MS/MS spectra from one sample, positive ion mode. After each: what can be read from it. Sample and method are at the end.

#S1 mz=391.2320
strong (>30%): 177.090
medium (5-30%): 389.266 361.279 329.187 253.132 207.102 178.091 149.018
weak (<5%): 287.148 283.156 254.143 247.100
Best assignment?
Likely formula C15H30N6O6 ([M+H]+, ion C15H31N6O6+). Likely class: Organonitrogen compounds. (p = 0.93). RT = 0.6 min.
Ranked candidates for C15H30N6O6 [M+H]+: Hexa(methoxymethyl)melamine, COCN(COC)c1nc(N(COC)COC)nc(N(COC)COC)n1, p=0.30; something else, p=0.70

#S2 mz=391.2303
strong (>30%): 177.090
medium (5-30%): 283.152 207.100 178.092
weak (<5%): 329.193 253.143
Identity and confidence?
Likely formula C15H30N6O6 ([M+H]+, ion C15H31N6O6+). Likely class: Organonitrogen compounds. (p = 0.95). RT = 2.0 min.
Ranked candidates for C15H30N6O6 [M+H]+: Hexa(methoxymethyl)melamine, COCN(COC)c1nc(N(COC)COC)nc(N(COC)COC)n1, p=0.30; something else, p=0.70

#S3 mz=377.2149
strong (>30%): 177.090 163.074
medium (5-30%): 331.203 285.177 [C9H25N4O6+ (loss of C5H4N2)] 283.149 269.124 267.108 [C11H15N4O4+] 254.136 253.134 239.129 207.101 178.090 169.095 165.087 164.083 [C8H10N3O+] 135.060 115.055 [C9H7+]
weak (<5%): 179.107
Which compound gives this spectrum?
Likely COCN(CO)c1nc(N(COC)COC)nc(N(COC)COC)n1 (C14H28N6O6, [M+H]+). Likely class: Organonitrogen compounds. (p = 0.82). RT = 2.2 min.
Ranked candidates for C14H28N6O6 [M+H]+: COCN(CO)c1nc(N(COC)COC)nc(N(COC)COC)n1, p=0.82; COCN(COC)c1nc(N(COC)COC)nc(N(COC)OC)n1, p=0.03; something else, p=0.15

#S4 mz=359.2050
strong (>30%): 177.090
medium (5-30%): 253.144 [C10H17N6O2+] 207.100 178.092
weak (<5%): 357.263 329.196 150.085 96.055
Best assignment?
Tentatively COCN(CO)c1nc(N(COC)COC)nc(N(COC)COC)n1 or a related isomer (C14H28N6O6, [M+H-H2O]+). This scan alone may not settle the call. (p = 0.65). RT = 2.2 min.
Ranked candidates for C14H28N6O6 [M+H-H2O]+: COCN(CO)c1nc(N(COC)COC)nc(N(COC)COC)n1, p=0.27; something else, p=0.73

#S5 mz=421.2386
strong (>30%): 207.102 [C12H15O3+] 177.090
medium (5-30%): 329.191 283.158 [C9H23N4O6+] 253.144 208.103 178.090
weak (<5%): 331.221 284.150 193.132 191.110 179.099
Best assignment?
Likely COCOCN(COC)c1nc(N(COC)COC)nc(N(COC)COC)n1 (C16H32N6O7, [M+H]+). Likely class: Organonitrogen compounds. (p = 0.74). RT = 2.3 min.
Ranked candidates for C16H32N6O7 [M+H]+: COCOCN(COC)c1nc(N(COC)COC)nc(N(COC)COC)n1, p=0.74; something else, p=0.26

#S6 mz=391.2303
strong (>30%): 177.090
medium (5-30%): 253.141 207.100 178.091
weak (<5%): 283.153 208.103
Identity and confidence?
Likely formula C15H30N6O6 ([M+H]+, ion C15H31N6O6+). Likely class: Organonitrogen compounds. (p = 0.95). RT = 2.4 min.
Ranked candidates for C15H30N6O6 [M+H]+: Hexa(methoxymethyl)melamine, COCN(COC)c1nc(N(COC)COC)nc(N(COC)COC)n1, p=0.30; something else, p=0.70

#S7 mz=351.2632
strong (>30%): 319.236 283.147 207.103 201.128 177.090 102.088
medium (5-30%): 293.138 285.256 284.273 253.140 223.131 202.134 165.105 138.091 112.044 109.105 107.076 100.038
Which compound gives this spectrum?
Likely metal adduct ion. (p = 0.50). RT = 4.1 min

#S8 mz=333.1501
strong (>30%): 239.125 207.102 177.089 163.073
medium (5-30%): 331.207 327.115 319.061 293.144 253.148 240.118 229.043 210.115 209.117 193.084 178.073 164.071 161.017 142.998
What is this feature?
Tentative formulas, best first: C14H25N2O5S+ (score 0.10, explains 88%). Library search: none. RT = 4.1 min

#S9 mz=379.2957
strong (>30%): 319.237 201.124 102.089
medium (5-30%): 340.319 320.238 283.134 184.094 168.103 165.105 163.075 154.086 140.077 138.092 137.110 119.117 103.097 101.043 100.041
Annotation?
Fragments with one fitting formula: 119.117 C5H15N2O+, 103.097 C3H11N4+, 100.041 C4H6NO2+. No formula scored well. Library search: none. RT = 5.0 min

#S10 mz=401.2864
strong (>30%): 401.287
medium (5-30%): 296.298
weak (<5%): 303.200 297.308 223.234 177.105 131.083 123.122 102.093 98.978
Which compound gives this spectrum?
Tentative formulas, best first: C21H41N2O3S+ (score 0.09, explains 70%). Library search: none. RT = 5.3 min

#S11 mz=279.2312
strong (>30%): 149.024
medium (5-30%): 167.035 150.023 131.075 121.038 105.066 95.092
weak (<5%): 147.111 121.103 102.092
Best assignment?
Ion formula probably C18H31O2+. This scan alone may not settle the call. Some main peaks are unassigned, so the spectrum may be mixed. RT = 5.3 min

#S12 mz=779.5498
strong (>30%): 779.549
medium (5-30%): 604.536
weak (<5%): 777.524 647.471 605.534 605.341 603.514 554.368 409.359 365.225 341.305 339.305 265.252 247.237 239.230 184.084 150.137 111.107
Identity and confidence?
Neutral losses: C6H8O6 to 603.514. No formula scored well. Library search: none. RT = 7.1 min

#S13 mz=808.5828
strong (>30%): 749.511 [C41H75NaO8P+ (loss of C3H9N)] 626.519 625.516 604.537 603.532 146.983
medium (5-30%): 808.584 [precursor] 751.516 750.515 627.522 605.539 504.338 [C24H52NNaO6P+] 468.254 467.254 [C23H41NaO6P+] 265.253 247.247 164.989 135.121
Best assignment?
The ion is C44H84NNaO8P+. Likely class: Glycerophospholipids. (p = 0.95). RT = 7.9 min

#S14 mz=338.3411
strong (>30%): 338.341 [precursor] 321.315 [C22H41O+ (loss of NH3)] 303.305 [C22H39+ (loss of H2O + NH3)] 296.327 121.101 [C9H13+] 107.085 [C8H11+] 95.085 [C7H11+] 93.069 [C7H9+]
medium (5-30%): 322.320 304.310 268.269 135.117 [C10H15+] 125.096 [C8H13O+] 114.093 [C6H12NO+] 111.084 109.101 [C8H13+] 100.076 [C5H10NO+] 97.097
What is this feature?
Likely the lipid FA 22:1 amide (C22H43NO, [M+H]+). (p = 0.76). RT = 8.1 min

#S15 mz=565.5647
strong (>30%): 310.312 [C20H40NO+] 282.281 [C18H36NO+]
medium (5-30%): 327.337 [C20H43N2O+] 311.315 309.328 [C20H41N2+] 299.307 [C18H39N2O+] 283.283 281.296 [C18H37N2+]
weak (<5%): 328.344 312.317 300.307
Which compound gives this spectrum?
Likely N-[2-(hexadecanoylamino)ethyl]octadecanamide, CCCCCCCCCCCCCCCCCC(=O)NCCNC(=O)CCCCCCCCCCCCCCC or a close isomer (C36H72N2O2, [M+H]+). Likely class: Fatty Acyls. (p = 0.73). RT = 8.2 min.
Ranked candidates for C36H72N2O2 [M+H]+: N-[2-(hexadecanoylamino)ethyl]octadecanamide, CCCCCCCCCCCCCCCCCC(=O)NCCNC(=O)CCCCCCCCCCCCCCC, p=0.73; something else, p=0.27

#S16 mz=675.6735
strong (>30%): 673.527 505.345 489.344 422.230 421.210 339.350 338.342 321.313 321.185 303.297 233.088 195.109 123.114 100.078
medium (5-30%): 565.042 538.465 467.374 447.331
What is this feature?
Ion formula probably C44H87N2O2+. This scan alone may not settle the call. Some main peaks are unassigned, so the spectrum may be mixed. RT = 8.2 min

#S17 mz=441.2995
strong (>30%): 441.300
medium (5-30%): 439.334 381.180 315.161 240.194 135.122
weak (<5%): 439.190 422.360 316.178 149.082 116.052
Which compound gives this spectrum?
Ion formula probably C26H42NaO4+. RT = 8.3 min

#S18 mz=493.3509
strong (>30%): 493.351 [precursor] 349.238 [C19H34NaO4+] 327.255 [C19H35O4+]
medium (5-30%): 350.241 328.259 127.116 109.099
weak (<5%): 491.336 490.425 477.311 455.310 351.222 329.268 [C19H37O4+] 309.094 110.098
Annotation?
Ion formula probably C27H50NaO6+. RT = 8.4 min

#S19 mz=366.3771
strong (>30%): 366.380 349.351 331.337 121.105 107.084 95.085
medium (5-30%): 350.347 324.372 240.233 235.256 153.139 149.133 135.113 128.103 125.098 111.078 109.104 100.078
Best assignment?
Neutral losses: NH3 to 349.351, H2O + NH3 to 331.337. Fragments with one fitting formula: 153.139 C9H17N2+. Tentative formulas, best first: C24H48NO+ (score 0.41, explains 48%). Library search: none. RT = 8.7 min

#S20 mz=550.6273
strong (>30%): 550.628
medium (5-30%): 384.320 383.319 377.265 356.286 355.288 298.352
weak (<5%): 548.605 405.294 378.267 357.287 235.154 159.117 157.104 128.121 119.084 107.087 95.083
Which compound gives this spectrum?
Fragments with one fitting formula: 107.087 C8H11+. No formula scored well. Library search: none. RT = 9.1 min

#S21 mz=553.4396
strong (>30%): 551.629 550.626 119.085 [C9H11+] 109.101 [C8H13+]
medium (5-30%): 298.339 269.225 [C20H29+] 223.147 [C17H19+] 211.147 [C16H19+] 209.135 [C16H17+] 197.133 [C15H17+] 159.116 [C12H15+] 157.100 [C12H13+] 147.116 [C11H15+] 145.101 [C11H13+] 133.100 [C10H13+] 121.098 105.069 [C8H9+] 95.086 [C7H11+]
Annotation?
The ion is C40H57O+. Likely class: Prenol lipids. (p = 0.96). RT = 9.3 min

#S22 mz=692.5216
strong (>30%): 552.506 551.502 [C35H67O4+]
medium (5-30%): 553.502 313.277 282.278 [C18H36NO+]
weak (<5%): 327.292 314.281 296.291 268.265 239.227 221.240 123.119 109.101 [C8H13+] 97.101 95.084
What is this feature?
Tentatively the lipid PE 32:0 (C37H74NO8P, [M+H]+). (p = 0.61). RT = 9.6 min

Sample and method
Source given for the study: Actinomyces
Instrument: micrOTOF-Q II
Run details: treatment: monoculture
Dataset: Marine Actinos including LomC and Lym standards
MassIVE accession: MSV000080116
